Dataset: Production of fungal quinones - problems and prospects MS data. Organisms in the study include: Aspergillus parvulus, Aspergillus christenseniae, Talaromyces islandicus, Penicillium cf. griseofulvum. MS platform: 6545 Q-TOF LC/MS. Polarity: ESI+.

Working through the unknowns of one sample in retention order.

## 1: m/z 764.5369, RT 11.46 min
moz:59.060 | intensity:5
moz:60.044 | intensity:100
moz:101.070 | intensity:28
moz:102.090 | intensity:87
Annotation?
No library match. No formula scored well. Small ions: 101.070 C4H9N2O+, 60.044 C2H6NO+.

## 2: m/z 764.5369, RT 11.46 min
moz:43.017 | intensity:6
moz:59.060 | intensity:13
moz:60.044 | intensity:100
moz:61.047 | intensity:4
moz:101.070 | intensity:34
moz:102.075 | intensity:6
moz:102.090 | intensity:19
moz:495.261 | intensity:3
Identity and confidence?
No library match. No formula scored well. Small ions: 101.070 C4H9N2O+, 60.044 C2H6NO+, 59.060 C2H7N2+, 43.017 C2H3O+.

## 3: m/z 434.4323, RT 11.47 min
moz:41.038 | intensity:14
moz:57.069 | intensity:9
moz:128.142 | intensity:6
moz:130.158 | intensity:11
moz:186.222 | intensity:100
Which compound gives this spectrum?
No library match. No formula scored well. Small ions: 130.158 C8H20N+, 128.142 C8H18N+, 57.069 C4H9+, 41.038 C3H5+.

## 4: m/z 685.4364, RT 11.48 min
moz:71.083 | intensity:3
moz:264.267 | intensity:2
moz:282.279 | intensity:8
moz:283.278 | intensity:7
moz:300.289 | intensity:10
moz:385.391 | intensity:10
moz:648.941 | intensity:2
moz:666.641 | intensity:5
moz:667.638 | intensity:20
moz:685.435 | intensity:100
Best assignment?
The ion is C42H63NaO4P+. This ion alone may not settle the call.

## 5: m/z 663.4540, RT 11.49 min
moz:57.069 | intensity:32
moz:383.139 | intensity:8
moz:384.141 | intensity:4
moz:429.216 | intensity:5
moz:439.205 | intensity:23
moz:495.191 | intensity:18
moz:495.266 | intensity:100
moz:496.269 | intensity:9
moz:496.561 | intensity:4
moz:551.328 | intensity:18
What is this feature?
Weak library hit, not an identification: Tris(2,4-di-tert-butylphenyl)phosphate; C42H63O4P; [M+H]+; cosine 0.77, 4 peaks. Tentative formulas, best first: C42H64O4P+, score 0.11. Small ions: 57.069 C4H9+.

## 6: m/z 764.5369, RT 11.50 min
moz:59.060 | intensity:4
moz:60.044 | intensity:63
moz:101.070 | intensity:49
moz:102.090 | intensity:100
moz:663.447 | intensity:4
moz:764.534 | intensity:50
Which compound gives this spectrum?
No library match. No formula scored well. Small ions: 101.070 C4H9N2O+, 60.044 C2H6NO+.

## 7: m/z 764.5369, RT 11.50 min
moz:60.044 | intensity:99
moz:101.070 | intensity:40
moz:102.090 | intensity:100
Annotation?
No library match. No formula scored well. Small ions: 101.070 C4H9N2O+, 60.044 C2H6NO+.

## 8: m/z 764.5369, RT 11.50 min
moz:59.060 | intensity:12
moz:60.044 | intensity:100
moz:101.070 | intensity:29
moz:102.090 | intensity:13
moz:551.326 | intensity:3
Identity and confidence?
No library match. No formula scored well. Small ions: 101.070 C4H9N2O+, 60.044 C2H6NO+, 59.060 C2H7N2+.

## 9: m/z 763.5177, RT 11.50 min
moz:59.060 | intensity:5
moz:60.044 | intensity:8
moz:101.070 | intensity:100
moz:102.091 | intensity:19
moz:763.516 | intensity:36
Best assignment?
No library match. No formula scored well. Small ions: 101.070 C4H9N2O+, 60.044 C2H6NO+.

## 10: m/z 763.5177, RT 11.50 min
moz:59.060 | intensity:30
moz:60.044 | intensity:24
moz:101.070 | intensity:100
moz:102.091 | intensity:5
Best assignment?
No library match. No formula scored well. Small ions: 101.070 C4H9N2O+, 60.044 C2H6NO+, 59.060 C2H7N2+.

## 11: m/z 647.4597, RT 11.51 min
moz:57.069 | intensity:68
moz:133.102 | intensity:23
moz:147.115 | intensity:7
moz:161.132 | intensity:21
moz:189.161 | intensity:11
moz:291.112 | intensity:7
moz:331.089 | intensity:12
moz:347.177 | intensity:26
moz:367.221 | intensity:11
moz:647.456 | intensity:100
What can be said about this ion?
Tentative composition C42H64O3P+.
Peak assignments: 57.069 C4H9+; 133.102 C10H13+; 147.115 C11H15+; 161.132 C12H17+; 291.112 C16H20O3P+; 647.456 C42H64O3P+ precursor
Chance of each structure for C42H63O3P [M+H]+: Irgafos 168, CC(C)(C)c1ccc(OP(Oc2ccc(C(C)(C)C)cc2C(C)(C)C)Oc2ccc(C(C)(C)C)cc2C(C)(C)C)c(C(C)(C)C)c1 (30%); tris(2,6-ditert-butylphenyl) phosphite, CC(C)(C)c1cccc(C(C)(C)C)c1OP(Oc1c(C(C)(C)C)cccc1C(C)(C)C)Oc1c(C(C)(C)C)cccc1C(C)(C)C (9%); none of these (61%)

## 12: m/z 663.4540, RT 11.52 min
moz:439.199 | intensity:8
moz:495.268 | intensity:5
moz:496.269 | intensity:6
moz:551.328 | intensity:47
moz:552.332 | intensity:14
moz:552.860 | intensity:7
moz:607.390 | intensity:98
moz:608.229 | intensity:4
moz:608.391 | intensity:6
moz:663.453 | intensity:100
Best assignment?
Likely Tris(2,4-di-tert-butylphenyl)phosphate, CC(C)(C)c1ccc(OP(=O)(Oc2ccc(C(C)(C)C)cc2C(C)(C)C)Oc2ccc(C(C)(C)C)cc2C(C)(C)C)c(C(C)(C)C)c1 (C42H63O4P, [M+H]+). Class: Organic phosphoric acids and derivatives.
Peak assignments: 439.199 C26H32O4P+; 495.268 C30H40O4P+; 551.328 C34H48O4P+; 607.390 C38H56O4P+ loss of C4H8; 663.453 C42H64O4P+ precursor
Chance of each structure for C42H63O4P [M+H]+: Tris(2,4-di-tert-butylphenyl)phosphate, CC(C)(C)c1ccc(OP(=O)(Oc2ccc(C(C)(C)C)cc2C(C)(C)C)Oc2ccc(C(C)(C)C)cc2C(C)(C)C)c(C(C)(C)C)c1 (89%); none of these (11%)

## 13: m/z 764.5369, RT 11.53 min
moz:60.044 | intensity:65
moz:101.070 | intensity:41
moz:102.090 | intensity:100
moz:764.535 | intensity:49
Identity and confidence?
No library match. No formula scored well. Small ions: 101.070 C4H9N2O+, 60.044 C2H6NO+.

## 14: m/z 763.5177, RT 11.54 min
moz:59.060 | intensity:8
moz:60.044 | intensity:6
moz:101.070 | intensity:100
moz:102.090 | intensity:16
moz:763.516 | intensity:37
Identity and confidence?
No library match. No formula scored well. Small ions: 101.070 C4H9N2O+, 60.044 C2H6NO+, 59.060 C2H7N2+.

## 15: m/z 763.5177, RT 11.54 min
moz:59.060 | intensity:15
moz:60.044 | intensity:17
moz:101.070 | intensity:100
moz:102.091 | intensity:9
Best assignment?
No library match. No formula scored well. Small ions: 101.070 C4H9N2O+, 60.044 C2H6NO+, 59.060 C2H7N2+.

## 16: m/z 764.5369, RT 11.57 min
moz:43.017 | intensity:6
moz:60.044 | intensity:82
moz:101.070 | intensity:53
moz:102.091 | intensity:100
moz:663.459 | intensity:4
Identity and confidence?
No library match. No formula scored well. Small ions: 101.070 C4H9N2O+, 60.044 C2H6NO+, 43.017 C2H3O+.

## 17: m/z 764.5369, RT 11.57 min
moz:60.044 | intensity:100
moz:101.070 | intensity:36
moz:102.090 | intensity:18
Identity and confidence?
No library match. No formula scored well. Small ions: 101.070 C4H9N2O+, 60.044 C2H6NO+.

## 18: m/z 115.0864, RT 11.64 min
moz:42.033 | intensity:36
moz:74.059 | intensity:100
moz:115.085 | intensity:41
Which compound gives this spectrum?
Tentative composition C5H11N2O+. This scan alone may not settle the call.
Peak assignments: 42.033 C2H4N+ loss of C3H7NO; 74.059 C3H8NO+ loss of C2H3N; 115.085 C5H11N2O+ precursor

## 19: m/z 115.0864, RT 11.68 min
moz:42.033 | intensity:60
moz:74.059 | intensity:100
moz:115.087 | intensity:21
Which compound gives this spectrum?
Tentative composition C5H11N2O+. This scan alone may not settle the call.
Peak assignments: 42.033 C2H4N+ loss of C3H7NO; 74.059 C3H8NO+ loss of C2H3N; 115.087 C5H11N2O+ precursor

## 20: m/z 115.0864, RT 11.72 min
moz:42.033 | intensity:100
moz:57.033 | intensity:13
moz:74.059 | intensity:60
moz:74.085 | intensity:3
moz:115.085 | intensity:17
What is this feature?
Tentative composition C5H11N2O+. This scan alone may not settle the call.
Peak assignments: 42.033 C2H4N+ loss of C3H7NO; 57.033 C3H5O+ loss of C2H6N2; 74.059 C3H8NO+ loss of C2H3N; 115.085 C5H11N2O+ precursor

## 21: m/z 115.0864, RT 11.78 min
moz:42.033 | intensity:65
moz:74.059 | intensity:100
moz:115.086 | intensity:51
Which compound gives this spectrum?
Tentative composition C5H11N2O+. This scan alone may not settle the call.
Peak assignments: 42.033 C2H4N+ loss of C3H7NO; 74.059 C3H8NO+ loss of C2H3N; 115.086 C5H11N2O+ precursor

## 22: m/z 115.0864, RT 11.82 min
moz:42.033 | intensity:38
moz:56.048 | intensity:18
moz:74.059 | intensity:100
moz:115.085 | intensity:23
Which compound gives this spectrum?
Tentative composition C5H11N2O+. This scan alone may not settle the call.
Peak assignments: 42.033 C2H4N+ loss of C3H7NO; 56.048 C3H6N+ loss of C2H5NO; 74.059 C3H8NO+ loss of C2H3N; 115.085 C5H11N2O+ precursor

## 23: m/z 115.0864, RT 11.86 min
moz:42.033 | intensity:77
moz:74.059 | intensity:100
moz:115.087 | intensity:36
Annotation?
Tentative composition C5H11N2O+. This scan alone may not settle the call.
Peak assignments: 42.033 C2H4N+ loss of C3H7NO; 74.059 C3H8NO+ loss of C2H3N; 115.087 C5H11N2O+ precursor

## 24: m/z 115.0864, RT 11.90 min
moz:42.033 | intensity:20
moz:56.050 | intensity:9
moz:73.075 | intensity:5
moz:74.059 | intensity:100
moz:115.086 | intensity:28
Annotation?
Tentative composition C5H11N2O+.
Peak assignments: 42.033 C2H4N+ loss of C3H7NO; 56.050 C3H6N+ loss of C2H5NO; 73.075 C3H9N2+ loss of C2H2O; 74.059 C3H8NO+ loss of C2H3N; 115.086 C5H11N2O+ precursor

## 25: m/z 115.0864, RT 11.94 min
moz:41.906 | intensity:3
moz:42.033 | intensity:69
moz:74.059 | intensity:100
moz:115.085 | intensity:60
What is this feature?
Tentative composition C5H11N2O+. This scan alone may not settle the call.
Peak assignments: 42.033 C2H4N+ loss of C3H7NO; 74.059 C3H8NO+ loss of C2H3N; 115.085 C5H11N2O+ precursor

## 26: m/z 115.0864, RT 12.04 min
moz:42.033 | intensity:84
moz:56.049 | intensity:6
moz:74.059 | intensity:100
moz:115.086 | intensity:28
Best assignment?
Tentative composition C5H11N2O+. This scan alone may not settle the call.
Peak assignments: 42.033 C2H4N+ loss of C3H7NO; 56.049 C3H6N+ loss of C2H5NO; 74.059 C3H8NO+ loss of C2H3N; 115.086 C5H11N2O+ precursor

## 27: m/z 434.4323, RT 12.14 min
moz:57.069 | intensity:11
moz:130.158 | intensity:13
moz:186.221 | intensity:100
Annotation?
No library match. No formula scored well. Small ions: 130.158 C8H20N+, 57.069 C4H9+.

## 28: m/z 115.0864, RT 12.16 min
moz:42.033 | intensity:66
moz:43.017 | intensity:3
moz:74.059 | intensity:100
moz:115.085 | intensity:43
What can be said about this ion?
Tentative composition C5H11N2O+.
Peak assignments: 42.033 C2H4N+ loss of C3H7NO; 74.059 C3H8NO+ loss of C2H3N; 115.085 C5H11N2O+ precursor

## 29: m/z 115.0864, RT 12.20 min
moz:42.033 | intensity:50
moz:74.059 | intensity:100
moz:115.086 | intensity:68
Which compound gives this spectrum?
The ion is C5H11N2O+. This scan alone may not settle the call.
Peak assignments: 42.033 C2H4N+ loss of C3H7NO; 74.059 C3H8NO+ loss of C2H3N; 115.086 C5H11N2O+ precursor

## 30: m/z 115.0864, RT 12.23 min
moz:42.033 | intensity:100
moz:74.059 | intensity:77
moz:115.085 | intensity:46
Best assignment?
The ion is C5H11N2O+. This scan alone may not settle the call.
Peak assignments: 42.033 C2H4N+ loss of C3H7NO; 74.059 C3H8NO+ loss of C2H3N; 115.085 C5H11N2O+ precursor

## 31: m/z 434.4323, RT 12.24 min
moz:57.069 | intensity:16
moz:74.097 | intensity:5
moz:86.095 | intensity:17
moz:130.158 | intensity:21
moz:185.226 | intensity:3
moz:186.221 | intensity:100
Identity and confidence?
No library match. No formula scored well. Small ions: 130.158 C8H20N+, 86.095 C5H12N+, 57.069 C4H9+.

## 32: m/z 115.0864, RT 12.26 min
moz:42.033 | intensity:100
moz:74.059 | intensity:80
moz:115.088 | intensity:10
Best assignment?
Tentative composition C5H11N2O+. This scan alone may not settle the call.
Peak assignments: 42.033 C2H4N+ loss of C3H7NO; 74.059 C3H8NO+ loss of C2H3N

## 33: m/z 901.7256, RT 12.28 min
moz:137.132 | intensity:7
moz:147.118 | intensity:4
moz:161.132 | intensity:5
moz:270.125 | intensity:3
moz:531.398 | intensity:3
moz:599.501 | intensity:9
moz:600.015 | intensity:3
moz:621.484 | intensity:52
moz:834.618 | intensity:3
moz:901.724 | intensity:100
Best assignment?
Tentative composition C57H98NaO6+.
Peak assignments: 137.132 C10H17+; 147.118 C11H15+; 161.132 C12H17+; 901.724 C57H98NaO6+ precursor

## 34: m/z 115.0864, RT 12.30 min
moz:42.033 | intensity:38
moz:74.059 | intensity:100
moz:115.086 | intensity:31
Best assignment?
Tentative composition C5H11N2O+. This scan alone may not settle the call.
Peak assignments: 42.033 C2H4N+ loss of C3H7NO; 74.059 C3H8NO+ loss of C2H3N; 115.086 C5H11N2O+ precursor
